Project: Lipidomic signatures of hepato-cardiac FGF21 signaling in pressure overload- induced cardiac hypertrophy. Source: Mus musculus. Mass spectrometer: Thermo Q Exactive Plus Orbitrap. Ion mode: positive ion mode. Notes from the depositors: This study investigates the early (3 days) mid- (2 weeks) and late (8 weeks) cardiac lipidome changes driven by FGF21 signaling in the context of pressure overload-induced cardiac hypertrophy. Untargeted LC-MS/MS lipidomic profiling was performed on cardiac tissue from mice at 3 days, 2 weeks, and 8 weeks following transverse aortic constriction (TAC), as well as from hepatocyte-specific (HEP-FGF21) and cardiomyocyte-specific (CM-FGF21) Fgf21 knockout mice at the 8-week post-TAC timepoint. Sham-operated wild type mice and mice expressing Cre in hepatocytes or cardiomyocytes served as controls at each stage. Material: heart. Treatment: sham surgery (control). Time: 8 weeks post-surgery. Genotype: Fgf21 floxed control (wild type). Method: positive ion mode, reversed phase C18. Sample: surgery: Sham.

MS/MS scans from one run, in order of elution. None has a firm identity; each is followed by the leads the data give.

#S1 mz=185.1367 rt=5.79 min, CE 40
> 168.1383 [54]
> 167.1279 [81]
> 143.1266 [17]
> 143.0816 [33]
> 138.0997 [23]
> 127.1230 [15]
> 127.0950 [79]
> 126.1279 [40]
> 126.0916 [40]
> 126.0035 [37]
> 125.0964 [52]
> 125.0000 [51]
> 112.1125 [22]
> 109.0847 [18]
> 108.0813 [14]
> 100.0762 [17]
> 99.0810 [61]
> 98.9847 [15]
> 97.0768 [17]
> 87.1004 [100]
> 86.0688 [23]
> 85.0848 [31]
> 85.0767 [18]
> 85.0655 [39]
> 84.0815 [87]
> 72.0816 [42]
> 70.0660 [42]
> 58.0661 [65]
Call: The ion is C10H18NO2+. What was isolated is the M+1 isotope of that ion. The spectrum may be mixed.

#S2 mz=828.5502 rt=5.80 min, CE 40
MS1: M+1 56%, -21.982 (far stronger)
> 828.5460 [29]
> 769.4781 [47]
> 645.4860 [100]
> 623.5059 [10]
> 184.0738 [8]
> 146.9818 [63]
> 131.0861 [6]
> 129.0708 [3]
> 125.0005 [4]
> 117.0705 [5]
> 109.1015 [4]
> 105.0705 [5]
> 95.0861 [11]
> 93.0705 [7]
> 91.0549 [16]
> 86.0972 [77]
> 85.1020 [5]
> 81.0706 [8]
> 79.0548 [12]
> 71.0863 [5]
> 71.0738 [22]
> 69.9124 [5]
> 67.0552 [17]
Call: Likely formula C46H80NO8P ([M+Na]+, ion C46H80NNaO8P+). Class: Glycerophospholipids. Estimated probability 0.82.
Peak formulas, by exact mass: m/z 828.5460 C46H80NNaO8P+ (precursor) | m/z 645.4860 C34H71NaO7P+ (C12H9NO lost) | m/z 146.9818 C2H5NaO4P+ | m/z 131.0861 C10H11+ | m/z 117.0705 C9H9+ | m/z 105.0705 C8H9+ | m/z 95.0861 C7H11+ | m/z 93.0705 C7H9+ | m/z 91.0549 C7H7+ | m/z 86.0972 C5H12N+ | m/z 85.1020 C6H13+ | m/z 81.0706 C6H9+ | m/z 79.0548 C6H7+ | m/z 71.0863 C5H11+ | m/z 67.0552 C5H7+

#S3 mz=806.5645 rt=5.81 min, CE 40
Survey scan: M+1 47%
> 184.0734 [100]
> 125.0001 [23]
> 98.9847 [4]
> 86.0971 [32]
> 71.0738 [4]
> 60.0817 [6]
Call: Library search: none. No confident formula. Low-mass fragments fit 86.0971 C5H12N+, 60.0817 C3H10N+.

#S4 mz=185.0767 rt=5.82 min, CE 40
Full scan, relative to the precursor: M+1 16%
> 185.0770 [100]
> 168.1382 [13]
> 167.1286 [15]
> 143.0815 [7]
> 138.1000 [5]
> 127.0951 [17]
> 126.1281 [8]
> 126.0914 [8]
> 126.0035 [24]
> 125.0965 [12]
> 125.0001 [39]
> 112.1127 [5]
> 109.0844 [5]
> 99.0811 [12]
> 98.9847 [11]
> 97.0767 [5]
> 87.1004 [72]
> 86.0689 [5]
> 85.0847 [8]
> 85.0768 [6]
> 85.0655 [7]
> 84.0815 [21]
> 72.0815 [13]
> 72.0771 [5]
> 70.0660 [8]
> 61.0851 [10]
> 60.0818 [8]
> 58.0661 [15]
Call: The ion is C5H15NO4P+. What was isolated is the M+1 isotope of that ion.

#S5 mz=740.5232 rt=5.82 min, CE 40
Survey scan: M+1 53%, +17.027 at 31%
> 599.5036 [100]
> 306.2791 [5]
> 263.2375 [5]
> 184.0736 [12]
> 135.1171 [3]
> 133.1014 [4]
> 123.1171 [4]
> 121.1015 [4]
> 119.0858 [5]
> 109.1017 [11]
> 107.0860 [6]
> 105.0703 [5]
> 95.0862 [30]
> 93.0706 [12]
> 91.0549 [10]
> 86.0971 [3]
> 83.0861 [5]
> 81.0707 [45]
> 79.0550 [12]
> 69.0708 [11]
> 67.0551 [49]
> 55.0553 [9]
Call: The ion is C41H75NO8P+. Estimated probability 1.00.
Peak formulas, by exact mass: m/z 263.2375 C18H31O+ | m/z 184.0736 C5H15NO4P+ | m/z 123.1171 C9H15+ | m/z 121.1015 C9H13+ | m/z 119.0858 C9H11+ | m/z 109.1017 C8H13+ | m/z 107.0860 C8H11+ | m/z 105.0703 C8H9+ | m/z 95.0862 C7H11+ | m/z 93.0706 C7H9+ | m/z 91.0549 C7H7+ | m/z 83.0861 C6H11+ | m/z 81.0707 C6H9+ | m/z 79.0550 C6H7+ | m/z 69.0708 C5H9+ | m/z 67.0551 C5H7+ | m/z 55.0553 C4H7+

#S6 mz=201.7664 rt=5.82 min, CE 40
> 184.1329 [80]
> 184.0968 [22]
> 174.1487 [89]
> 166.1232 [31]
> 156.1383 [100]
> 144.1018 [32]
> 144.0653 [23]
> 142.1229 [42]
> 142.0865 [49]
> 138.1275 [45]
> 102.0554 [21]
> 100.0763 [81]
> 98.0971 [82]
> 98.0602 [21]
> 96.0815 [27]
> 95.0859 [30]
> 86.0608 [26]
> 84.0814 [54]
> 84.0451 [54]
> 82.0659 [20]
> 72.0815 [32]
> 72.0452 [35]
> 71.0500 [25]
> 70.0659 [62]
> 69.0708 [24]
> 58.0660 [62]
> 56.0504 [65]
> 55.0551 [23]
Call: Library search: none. No confident formula.

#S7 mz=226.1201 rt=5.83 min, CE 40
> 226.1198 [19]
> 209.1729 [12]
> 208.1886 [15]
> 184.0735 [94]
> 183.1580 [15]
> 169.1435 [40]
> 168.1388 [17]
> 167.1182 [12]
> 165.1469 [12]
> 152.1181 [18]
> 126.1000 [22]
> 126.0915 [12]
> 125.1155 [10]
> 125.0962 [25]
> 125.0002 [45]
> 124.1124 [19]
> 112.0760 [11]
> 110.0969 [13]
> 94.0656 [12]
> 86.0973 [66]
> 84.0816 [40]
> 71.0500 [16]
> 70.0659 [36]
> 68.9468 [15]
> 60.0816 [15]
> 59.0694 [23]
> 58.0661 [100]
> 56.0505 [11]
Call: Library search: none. No confident formula. Mass differences fit C3H6 to 184.0735. Low-mass fragments fit 124.1124 C8H14N+, 112.0760 C6H10NO+, 110.0969 C7H12N+, 94.0656 C6H8N+, 86.0973 C5H12N+, 84.0816 C5H10N+, 71.0500 C4H7O+, 70.0659 C4H8N+, 60.0816 C3H10N+, 58.0661 C3H8N+. The spectrum may be mixed.

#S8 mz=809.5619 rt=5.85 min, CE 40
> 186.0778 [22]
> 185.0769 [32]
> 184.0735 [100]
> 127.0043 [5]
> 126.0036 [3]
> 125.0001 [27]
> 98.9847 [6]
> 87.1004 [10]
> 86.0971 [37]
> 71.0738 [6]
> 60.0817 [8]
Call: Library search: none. No confident formula. Low-mass fragments fit 86.0971 C5H12N+, 60.0817 C3H10N+. The spectrum may be mixed.

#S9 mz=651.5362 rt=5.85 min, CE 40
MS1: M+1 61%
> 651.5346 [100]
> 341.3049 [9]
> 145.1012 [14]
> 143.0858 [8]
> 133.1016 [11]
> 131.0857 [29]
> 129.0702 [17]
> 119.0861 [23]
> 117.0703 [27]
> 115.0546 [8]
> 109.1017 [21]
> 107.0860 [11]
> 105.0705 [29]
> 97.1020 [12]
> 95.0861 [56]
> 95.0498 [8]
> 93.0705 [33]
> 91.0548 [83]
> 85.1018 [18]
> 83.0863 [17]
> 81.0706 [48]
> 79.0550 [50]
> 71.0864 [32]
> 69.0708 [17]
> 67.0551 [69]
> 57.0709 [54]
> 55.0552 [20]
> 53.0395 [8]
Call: Ion formula probably C43H71O4+.
Peak formulas, by exact mass: m/z 651.5346 C43H71O4+ (precursor) | m/z 145.1012 C11H13+ | m/z 143.0858 C11H11+ | m/z 133.1016 C10H13+ | m/z 131.0857 C10H11+ | m/z 129.0702 C10H9+ | m/z 119.0861 C9H11+ | m/z 117.0703 C9H9+ | m/z 115.0546 C9H7+ | m/z 109.1017 C8H13+ | m/z 107.0860 C8H11+ | m/z 105.0705 C8H9+ | m/z 97.1020 C7H13+ | m/z 95.0861 C7H11+ | m/z 95.0498 C6H7O+ | m/z 93.0705 C7H9+ | m/z 91.0548 C7H7+ | m/z 85.1018 C6H13+ | m/z 83.0863 C6H11+ | m/z 81.0706 C6H9+ | m/z 79.0550 C6H7+ | m/z 71.0864 C5H11+ | m/z 69.0708 C5H9+ | m/z 67.0551 C5H7+ | m/z 57.0709 C4H9+ | m/z 55.0552 C4H7+ | m/z 53.0395 C4H5+

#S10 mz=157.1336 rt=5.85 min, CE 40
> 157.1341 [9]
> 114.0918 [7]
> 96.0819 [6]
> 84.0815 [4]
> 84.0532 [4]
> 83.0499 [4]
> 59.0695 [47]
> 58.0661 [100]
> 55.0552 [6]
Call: Likely formula C8H16N2O ([M+H]+, ion C8H17N2O+). Estimated probability 0.83. The spectrum may be mixed.
Peak formulas, by exact mass: m/z 157.1341 C8H17N2O+ (precursor) | m/z 114.0918 C6H12NO+ (C2H5N lost) | m/z 96.0819 C6H10N+ (C2H7NO lost) | m/z 58.0661 C3H8N+ (C5H9NO lost) | m/z 55.0552 C4H7+ (C4H10N2O lost)

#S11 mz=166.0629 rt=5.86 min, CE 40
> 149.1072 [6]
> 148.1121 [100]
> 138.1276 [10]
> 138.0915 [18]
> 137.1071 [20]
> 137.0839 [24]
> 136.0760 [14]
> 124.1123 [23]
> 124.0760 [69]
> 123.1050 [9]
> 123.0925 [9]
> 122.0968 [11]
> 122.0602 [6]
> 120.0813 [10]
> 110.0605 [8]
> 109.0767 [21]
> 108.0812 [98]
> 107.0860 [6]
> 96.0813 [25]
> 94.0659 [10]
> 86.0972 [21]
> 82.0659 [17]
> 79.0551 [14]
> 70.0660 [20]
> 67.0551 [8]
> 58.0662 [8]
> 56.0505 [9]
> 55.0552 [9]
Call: The ion is C5H13NO3P+. This ion alone may not settle the call. The spectrum may be mixed.

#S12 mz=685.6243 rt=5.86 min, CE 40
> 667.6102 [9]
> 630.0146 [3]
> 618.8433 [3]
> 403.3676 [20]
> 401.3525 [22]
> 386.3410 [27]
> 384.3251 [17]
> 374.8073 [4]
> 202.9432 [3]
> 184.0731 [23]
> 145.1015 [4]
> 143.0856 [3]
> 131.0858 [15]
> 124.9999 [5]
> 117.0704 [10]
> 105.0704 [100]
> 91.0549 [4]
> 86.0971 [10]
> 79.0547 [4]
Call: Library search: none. No confident formula. Low-mass fragments fit 131.0858 C10H11+, 117.0704 C9H9+, 105.0704 C8H9+, 86.0971 C5H12N+.

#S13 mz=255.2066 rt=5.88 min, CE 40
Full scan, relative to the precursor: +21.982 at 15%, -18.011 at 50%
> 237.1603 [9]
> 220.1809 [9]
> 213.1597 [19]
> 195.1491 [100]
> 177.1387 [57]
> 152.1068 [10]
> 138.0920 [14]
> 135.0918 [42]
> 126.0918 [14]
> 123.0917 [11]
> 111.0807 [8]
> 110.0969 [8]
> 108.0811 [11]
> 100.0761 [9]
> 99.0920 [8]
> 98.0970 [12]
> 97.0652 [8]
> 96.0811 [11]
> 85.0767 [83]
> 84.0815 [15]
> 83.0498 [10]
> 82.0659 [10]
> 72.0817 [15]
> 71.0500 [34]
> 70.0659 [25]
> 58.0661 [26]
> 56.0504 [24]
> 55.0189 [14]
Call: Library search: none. No confident formula. Mass differences fit C3H6 to 213.1597. Low-mass fragments fit 138.0920 C8H12NO+, 126.0918 C7H12NO+, 123.0917 C7H11N2+, 110.0969 C7H12N+, 108.0811 C7H10N+, 100.0761 C5H10NO+, 99.0920 C5H11N2+, 98.0970 C6H12N+, 97.0652 C6H9O+, 96.0811 C6H10N+, 85.0767 C4H9N2+, 84.0815 C5H10N+, 83.0498 C5H7O+, 82.0659 C5H8N+, 72.0817 C4H10N+, 71.0500 C4H7O+, 70.0659 C4H8N+, 58.0661 C3H8N+, 56.0504 C3H6N+.

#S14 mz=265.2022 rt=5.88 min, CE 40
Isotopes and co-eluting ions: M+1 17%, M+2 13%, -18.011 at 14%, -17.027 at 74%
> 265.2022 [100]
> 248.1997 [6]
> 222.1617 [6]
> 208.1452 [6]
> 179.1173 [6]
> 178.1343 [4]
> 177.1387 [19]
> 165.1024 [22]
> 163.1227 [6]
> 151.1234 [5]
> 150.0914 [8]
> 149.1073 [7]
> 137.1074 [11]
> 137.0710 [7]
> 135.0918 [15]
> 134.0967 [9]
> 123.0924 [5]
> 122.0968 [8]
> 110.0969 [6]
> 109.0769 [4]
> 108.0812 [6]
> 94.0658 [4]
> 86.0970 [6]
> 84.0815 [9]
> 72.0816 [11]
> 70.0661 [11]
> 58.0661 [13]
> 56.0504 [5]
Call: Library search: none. No confident formula. Low-mass fragments fit 151.1234 C9H15N2+, 137.1074 C8H13N2+, 123.0924 C7H11N2+, 110.0969 C7H12N+, 109.0769 C6H9N2+, 108.0812 C7H10N+, 94.0658 C6H8N+, 86.0970 C5H12N+, 84.0815 C5H10N+, 72.0816 C4H10N+, 70.0661 C4H8N+, 56.0504 C3H6N+.

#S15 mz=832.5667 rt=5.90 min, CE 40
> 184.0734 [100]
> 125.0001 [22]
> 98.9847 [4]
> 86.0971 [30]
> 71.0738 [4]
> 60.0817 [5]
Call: Ion formula probably C44H83NO11P+. Class: Glycerophospholipids. Estimated probability 0.72. The spectrum may be mixed.
Peak formulas, by exact mass: m/z 184.0734 C5H15NO4P+ | m/z 125.0001 C2H6O4P+ | m/z 98.9847 H4O4P+ | m/z 86.0971 C5H12N+ | m/z 60.0817 C3H10N+

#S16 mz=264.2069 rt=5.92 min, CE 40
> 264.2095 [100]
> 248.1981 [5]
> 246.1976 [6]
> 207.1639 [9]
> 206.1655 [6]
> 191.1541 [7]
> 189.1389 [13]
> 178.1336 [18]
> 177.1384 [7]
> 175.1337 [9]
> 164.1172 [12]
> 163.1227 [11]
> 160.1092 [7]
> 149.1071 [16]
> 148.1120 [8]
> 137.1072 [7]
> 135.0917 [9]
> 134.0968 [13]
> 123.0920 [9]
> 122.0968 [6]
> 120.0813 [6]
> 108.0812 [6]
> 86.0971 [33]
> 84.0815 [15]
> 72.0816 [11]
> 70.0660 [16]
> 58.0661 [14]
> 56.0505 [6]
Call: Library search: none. No confident formula. Low-mass fragments fit 123.0920 C7H11N2+, 108.0812 C7H10N+, 86.0971 C5H12N+, 84.0815 C5H10N+, 72.0816 C4H10N+, 70.0660 C4H8N+, 58.0661 C3H8N+. The spectrum may be mixed.

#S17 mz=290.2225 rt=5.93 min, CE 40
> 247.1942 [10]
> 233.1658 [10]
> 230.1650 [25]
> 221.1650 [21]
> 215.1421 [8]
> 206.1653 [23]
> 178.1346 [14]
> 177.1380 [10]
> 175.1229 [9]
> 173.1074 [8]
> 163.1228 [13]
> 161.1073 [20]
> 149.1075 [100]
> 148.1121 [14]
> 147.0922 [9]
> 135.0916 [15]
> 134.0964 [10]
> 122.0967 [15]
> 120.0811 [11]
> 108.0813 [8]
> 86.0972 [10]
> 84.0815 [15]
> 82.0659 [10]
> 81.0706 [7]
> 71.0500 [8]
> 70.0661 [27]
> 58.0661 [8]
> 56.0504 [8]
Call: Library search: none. Formula candidates: C17H28N3O+ (56% of fragment height). Low-mass fragments fit 149.1075 C9H13N2+, 147.0922 C9H11N2+, 108.0813 C7H10N+, 86.0972 C5H12N+, 84.0815 C5H10N+, 82.0659 C5H8N+, 81.0706 C6H9+, 71.0500 C4H7O+, 70.0661 C4H8N+, 58.0661 C3H8N+, 56.0504 C3H6N+. The spectrum may be mixed.

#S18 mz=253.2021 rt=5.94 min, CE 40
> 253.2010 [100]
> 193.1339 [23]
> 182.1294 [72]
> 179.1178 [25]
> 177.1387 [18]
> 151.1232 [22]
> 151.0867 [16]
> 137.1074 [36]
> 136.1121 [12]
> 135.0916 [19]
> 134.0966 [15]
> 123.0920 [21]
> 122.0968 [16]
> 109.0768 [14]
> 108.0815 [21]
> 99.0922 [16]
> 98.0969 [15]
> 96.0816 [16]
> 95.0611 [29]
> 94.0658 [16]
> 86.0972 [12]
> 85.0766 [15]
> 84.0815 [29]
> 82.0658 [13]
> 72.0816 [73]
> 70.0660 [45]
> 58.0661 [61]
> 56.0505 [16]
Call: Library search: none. Formula candidates: C13H25N4O+ (83% of fragment height). Low-mass fragments fit 151.1232 C9H15N2+, 137.1074 C8H13N2+, 123.0920 C7H11N2+, 109.0768 C6H9N2+, 108.0815 C7H10N+, 99.0922 C5H11N2+, 98.0969 C6H12N+, 96.0816 C6H10N+, 95.0611 C5H7N2+, 94.0658 C6H8N+, 86.0972 C5H12N+, 85.0766 C4H9N2+, 84.0815 C5H10N+, 82.0658 C5H8N+, 72.0816 C4H10N+, 70.0660 C4H8N+, 58.0661 C3H8N+. The spectrum may be mixed.

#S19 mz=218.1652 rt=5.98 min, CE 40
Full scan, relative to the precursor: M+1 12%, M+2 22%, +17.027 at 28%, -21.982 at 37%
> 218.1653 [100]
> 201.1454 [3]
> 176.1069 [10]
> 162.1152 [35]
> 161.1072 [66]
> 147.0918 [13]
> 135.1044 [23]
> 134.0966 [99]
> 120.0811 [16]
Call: Ion formula probably C13H20N3+. Estimated probability 0.54.
Peak formulas, by exact mass: m/z 218.1653 C13H20N3+ (precursor) | m/z 162.1152 C10H14N2+• | m/z 161.1072 C10H13N2+ (C3H7N lost) | m/z 147.0918 C9H11N2+ (C4H9N lost)
